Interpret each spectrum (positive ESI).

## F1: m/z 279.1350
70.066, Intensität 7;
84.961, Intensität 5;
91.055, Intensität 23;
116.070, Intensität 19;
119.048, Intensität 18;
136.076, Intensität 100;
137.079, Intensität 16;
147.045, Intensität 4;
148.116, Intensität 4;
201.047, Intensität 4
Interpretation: [M+H]+ of C14H18N2O4; a weak lead is tyrosyl-proline, NC(Cc1ccc(O)cc1)C(=O)N1CCCC1C(=O)O or something close to it. Likely class: Carboxylic acids and derivatives. A better scan would help confirm this. It comes off at 0.7 min.
Candidates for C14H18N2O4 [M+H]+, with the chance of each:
  tyrosyl-proline, NC(Cc1ccc(O)cc1)C(=O)N1CCCC1C(=O)O 61%
  NC(Cc1ccccc1)C(=O)N1CC(O)CC1C(=O)O 4%
  not listed 35%
Fragment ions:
  147.045 C9H7O2+ (loss of C5H12N2O2)
  136.076 C8H10NO+ (loss of C6H9NO3)
  116.070 C5H10NO2+ (loss of C9H9NO2)
  91.055 C7H7+ (loss of C7H12N2O4)
  70.066 C4H8N+

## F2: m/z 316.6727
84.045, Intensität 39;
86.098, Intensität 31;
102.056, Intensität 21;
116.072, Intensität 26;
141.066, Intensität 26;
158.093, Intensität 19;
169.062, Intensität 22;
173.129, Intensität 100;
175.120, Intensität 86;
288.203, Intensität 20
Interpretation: By mass alone: 102.056 C4H8NO2+, 86.098 C5H12N+, 84.045 C4H6NO+. Possible markers: 86.098 (leucine or isoleucine immonium), 84.045 (glutamate or glutamine fragment). It comes off at 0.5 min.

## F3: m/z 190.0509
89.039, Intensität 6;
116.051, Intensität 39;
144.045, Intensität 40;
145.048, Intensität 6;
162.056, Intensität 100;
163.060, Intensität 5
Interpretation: [M+H]+ of C10H7NO3, probably Kynurenic acid, O=C(O)c1cc(=O)c2ccccc2[nH]1. Likely class: Quinolines and derivatives. It comes off at 1.3 min.
Candidates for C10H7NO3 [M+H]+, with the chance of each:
  Kynurenic acid, O=C(O)c1cc(=O)c2ccccc2[nH]1 79%
  8-hydroxy-2-quinolinecarboxylic acid, O=C(O)c1ccc2cccc(O)c2n1 5%
  not listed 16%
Fragment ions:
  162.056 C9H8NO2+ (loss of CO)
  144.045 C9H6NO+ (loss of CH2O2)
  89.039 C7H5+ (loss of C3H3NO3)

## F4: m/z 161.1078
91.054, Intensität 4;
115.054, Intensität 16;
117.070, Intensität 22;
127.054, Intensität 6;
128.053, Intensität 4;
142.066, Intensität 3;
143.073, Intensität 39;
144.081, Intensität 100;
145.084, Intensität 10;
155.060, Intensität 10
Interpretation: [M+H]+ of C10H12N2, probably Tryptamine, NCCc1c[nH]c2ccccc12. It comes off at 1.2 min.
Candidates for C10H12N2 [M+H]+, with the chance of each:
  Tryptamine, NCCc1c[nH]c2ccccc12 83%
  not listed 17%
Fragment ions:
  144.081 C10H10N+ (loss of NH3)
  143.073 C10H9N+•
  117.070 C9H9+ (loss of CH4N2)
  115.054 C9H7+ (loss of CH6N2)
  91.054 C7H7+ (loss of C3H6N2)

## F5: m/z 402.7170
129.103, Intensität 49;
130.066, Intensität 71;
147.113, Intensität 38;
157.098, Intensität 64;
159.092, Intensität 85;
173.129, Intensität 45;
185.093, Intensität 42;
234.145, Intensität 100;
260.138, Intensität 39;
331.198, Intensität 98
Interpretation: By mass alone: 159.092 C10H11N2+, 147.113 C6H15N2O2+, 130.066 C9H8N+, 129.103 C6H13N2O+. Possible markers: 159.092 (tryptophan immonium), 130.066 (indole methylene). It comes off at 2.6 min.

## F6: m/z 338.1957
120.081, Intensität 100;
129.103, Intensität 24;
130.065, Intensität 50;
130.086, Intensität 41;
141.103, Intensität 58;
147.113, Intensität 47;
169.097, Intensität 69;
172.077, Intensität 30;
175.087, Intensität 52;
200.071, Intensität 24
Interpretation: By mass alone: 141.103 C7H13N2O+, 130.065 C9H8N+, 120.081 C8H10N+. Possible markers: 130.065 (indole methylene), 120.081 (phenylalanine immonium). It comes off at 2.7 min.

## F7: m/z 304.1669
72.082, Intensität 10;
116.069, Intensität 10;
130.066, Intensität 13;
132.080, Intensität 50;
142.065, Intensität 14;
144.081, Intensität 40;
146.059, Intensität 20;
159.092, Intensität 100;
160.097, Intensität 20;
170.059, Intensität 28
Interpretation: Likely tryptophylvaline, CC(C)C(NC(=O)C(N)Cc1c[nH]c2ccccc12)C(=O)O or a close isomer (C16H21N3O3, [M+H]+). Likely class: Carboxylic acids and derivatives. It comes off at 2.5 min.
Candidates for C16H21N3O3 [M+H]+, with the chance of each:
  tryptophylvaline, CC(C)C(NC(=O)C(N)Cc1c[nH]c2ccccc12)C(=O)O 71%
  not listed 29%
Fragment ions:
  159.092 C10H11N2+ (loss of C6H11NO3)
  144.081 C10H10N+ (loss of C6H12N2O3)
  142.065 C10H8N+ (loss of C6H14N2O3)
  132.080 C9H10N+ (loss of C7H12N2O3)
  130.066 C9H8N+ (loss of C7H14N2O3)
  72.082 C4H10N+

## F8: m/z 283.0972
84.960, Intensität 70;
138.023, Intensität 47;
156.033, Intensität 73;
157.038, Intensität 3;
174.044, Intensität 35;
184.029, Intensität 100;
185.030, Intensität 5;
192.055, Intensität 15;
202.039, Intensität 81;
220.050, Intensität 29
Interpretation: Likely calcium adduct ion: CaC11H19N2O4+. It comes off at 0.5 min.

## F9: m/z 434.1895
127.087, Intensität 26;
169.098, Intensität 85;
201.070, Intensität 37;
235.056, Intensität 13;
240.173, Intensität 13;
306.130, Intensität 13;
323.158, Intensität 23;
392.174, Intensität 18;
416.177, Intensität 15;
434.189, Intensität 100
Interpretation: Likely formula C17H31N5O4S2 ([M+H]+, ion C17H32N5O4S2+). Likely class: Carboxylic acids and derivatives. It comes off at 0.4 min.
Fragment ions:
  434.189 precursor
  323.158 C12H27N4O2S2+ (loss of C5H5NO2)
  306.130 C12H24N3O2S2+ (loss of C5H8N2O2)
  169.098 C8H13N2O2+
  127.087 C6H11N2O+

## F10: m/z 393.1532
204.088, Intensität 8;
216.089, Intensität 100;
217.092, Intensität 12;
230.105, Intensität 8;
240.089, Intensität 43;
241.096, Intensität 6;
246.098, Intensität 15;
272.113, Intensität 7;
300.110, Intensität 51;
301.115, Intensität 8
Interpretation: [M+H]+ of C16H20N6O6; best candidate, uncertain: COC(=O)NC(C(=O)OC)C(O)Cc1c(C)nc2n(C)c3nc[nH]c3c(=O)n12. It comes off at 2.8 min.
Candidates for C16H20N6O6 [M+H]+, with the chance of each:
  COC(=O)NC(C(=O)OC)C(O)Cc1c(C)nc2n(C)c3nc[nH]c3c(=O)n12 65%
  COC(=O)NC(CC(O)c1c(C)nc2n(C)c3nc[nH]c3c(=O)n12)C(=O)OC (in silico) 3%
  not listed 32%
Fragment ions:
  300.110 C14H14N5O3+ (loss of C2H7NO3)
  272.113 C12H18NO6+ (loss of C4H3N5)
  240.089 C12H10N5O+ (loss of C4H11NO5)
  230.105 C11H12N5O+ (loss of C5H9NO5)
  216.089 C10H10N5O+ (loss of C6H11NO5)

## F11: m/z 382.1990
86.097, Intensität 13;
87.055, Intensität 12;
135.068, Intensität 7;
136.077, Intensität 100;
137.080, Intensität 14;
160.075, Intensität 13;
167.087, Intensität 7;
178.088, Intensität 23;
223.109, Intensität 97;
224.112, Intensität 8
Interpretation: [M+H]+ of C18H27N3O6; a weak lead is Ser-Tyr-Ile, CCC(C)C(NC(=O)C(Cc1ccc(O)cc1)NC(=O)C(N)CO)C(=O)O or something close to it. It comes off at 2.7 min.
Candidates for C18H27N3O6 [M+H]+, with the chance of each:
  Ser-Tyr-Ile, CCC(C)C(NC(=O)C(Cc1ccc(O)cc1)NC(=O)C(N)CO)C(=O)O 17%
  Ser-Tyr-Leu, CC(C)CC(NC(=O)C(Cc1ccc(O)cc1)NC(=O)C(N)CO)C(=O)O 13%
  not listed 70%
Fragment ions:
  223.109 C11H15N2O3+ (loss of C7H13NO3)
  178.088 C10H12NO2+
  136.077 C8H10NO+
  87.055 C3H7N2O+
  86.097 C5H12N+

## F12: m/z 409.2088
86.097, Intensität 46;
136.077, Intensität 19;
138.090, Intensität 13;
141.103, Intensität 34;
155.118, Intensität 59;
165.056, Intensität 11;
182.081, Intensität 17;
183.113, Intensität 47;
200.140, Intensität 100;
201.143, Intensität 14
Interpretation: [M+H]+ of C19H28N4O6; a weak lead is Asn-Leu-Tyr, CC(C)CC(NC(=O)C(N)CC(N)=O)C(=O)NC(Cc1ccc(O)cc1)C(=O)O or something close to it. It comes off at 2.5 min.
Candidates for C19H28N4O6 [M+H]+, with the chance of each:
  Asn-Leu-Tyr, CC(C)CC(NC(=O)C(N)CC(N)=O)C(=O)NC(Cc1ccc(O)cc1)C(=O)O 42%
  Asn-Ile-Tyr, CCC(C)C(NC(=O)C(N)CC(N)=O)C(=O)NC(Cc1ccc(O)cc1)C(=O)O 10%
  not listed 48%
Fragment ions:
  200.140 C9H18N3O2+
  183.113 C9H15N2O2+
  182.081 C9H12NO3+
  155.118 C8H15N2O+
  141.103 C7H13N2O+
  138.090 C6H10N4+•
  136.077 C8H10NO+
  86.097 C5H12N+

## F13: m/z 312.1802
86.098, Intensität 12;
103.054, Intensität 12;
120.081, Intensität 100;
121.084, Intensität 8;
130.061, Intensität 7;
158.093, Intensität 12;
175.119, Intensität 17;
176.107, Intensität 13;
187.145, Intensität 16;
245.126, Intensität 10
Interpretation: By mass alone: 120.081 C8H10N+, 103.054 C8H7+. Possible markers: 120.081 (phenylalanine immonium). Ranked ion formulas (unconfirmed): C16H26NO5+, score 0.22. It comes off at 2.6 min.

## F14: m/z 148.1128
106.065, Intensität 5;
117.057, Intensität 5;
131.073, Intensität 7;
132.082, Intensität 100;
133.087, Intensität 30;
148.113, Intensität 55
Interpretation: Likely formula C10H13N ([M+H]+, ion C10H14N+). It comes off at 1.8 min.
Candidates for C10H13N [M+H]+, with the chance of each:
  Actinidine, Cc1cncc2c1CCC2C 30%
  N-methyl-1,2,3,4-tetrahydroquinoline, CN1CCCc2ccccc21 30%
  4-methyl-5,6,7,8-tetrahydroquinoline, Cc1ccnc2c1CCCC2 4%
  not listed 36%
Fragment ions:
  148.113 precursor
  132.082 C9H10N+ (loss of CH4)
  106.065 C7H8N+ (loss of C3H6)

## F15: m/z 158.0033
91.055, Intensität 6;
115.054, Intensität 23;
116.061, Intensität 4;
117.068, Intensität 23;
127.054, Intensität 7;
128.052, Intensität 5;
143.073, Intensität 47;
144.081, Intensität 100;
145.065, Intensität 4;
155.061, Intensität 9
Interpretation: No annotation. It comes off at 1.2 min.

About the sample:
Species: Acinonyx jubatus
MS platform: maXis
Sample: material: feces; health: healthy; treatment: pre-transition diet
Study: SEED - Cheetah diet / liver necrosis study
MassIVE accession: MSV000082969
